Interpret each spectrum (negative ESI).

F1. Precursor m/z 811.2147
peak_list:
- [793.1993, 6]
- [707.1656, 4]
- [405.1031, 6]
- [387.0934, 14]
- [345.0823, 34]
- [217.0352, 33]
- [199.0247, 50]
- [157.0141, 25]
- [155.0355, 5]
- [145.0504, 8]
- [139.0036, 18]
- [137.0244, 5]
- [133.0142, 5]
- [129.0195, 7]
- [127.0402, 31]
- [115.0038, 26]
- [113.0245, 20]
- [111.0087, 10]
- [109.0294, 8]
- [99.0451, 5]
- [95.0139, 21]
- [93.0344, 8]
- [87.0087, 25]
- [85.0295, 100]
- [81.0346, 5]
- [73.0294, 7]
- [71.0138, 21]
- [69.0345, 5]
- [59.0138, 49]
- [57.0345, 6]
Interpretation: Tentative composition C32H43O24-. Confidence 0.78. CE 27.5.

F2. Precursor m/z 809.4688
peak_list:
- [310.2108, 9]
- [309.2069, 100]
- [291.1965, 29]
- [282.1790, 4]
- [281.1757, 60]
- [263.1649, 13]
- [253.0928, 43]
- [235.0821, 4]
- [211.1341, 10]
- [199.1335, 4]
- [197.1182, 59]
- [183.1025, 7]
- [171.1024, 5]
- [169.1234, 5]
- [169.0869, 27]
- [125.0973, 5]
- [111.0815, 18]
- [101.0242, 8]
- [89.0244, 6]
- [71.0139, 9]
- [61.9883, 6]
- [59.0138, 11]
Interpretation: Tentative composition C43H69O14-. Confidence 0.63. CE 27.5.

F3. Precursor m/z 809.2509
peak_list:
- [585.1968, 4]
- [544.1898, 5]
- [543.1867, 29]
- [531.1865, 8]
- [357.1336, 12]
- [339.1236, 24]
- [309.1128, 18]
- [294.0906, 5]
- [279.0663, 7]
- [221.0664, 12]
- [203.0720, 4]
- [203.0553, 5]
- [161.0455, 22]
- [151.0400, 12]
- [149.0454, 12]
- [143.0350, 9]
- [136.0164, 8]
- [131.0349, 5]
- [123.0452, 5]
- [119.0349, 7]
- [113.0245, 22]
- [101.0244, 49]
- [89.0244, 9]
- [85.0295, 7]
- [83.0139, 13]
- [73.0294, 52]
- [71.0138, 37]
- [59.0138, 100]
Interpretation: Tentative composition C37H45O20-. Confidence 0.80. CE 27.5.

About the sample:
Source given for the study: Adiantum capillus-veneris
Acquired on: Q Exactive
Dataset: Reference metabolome of Adiantum capillus-veneris, several tissues, redundant spectra removed
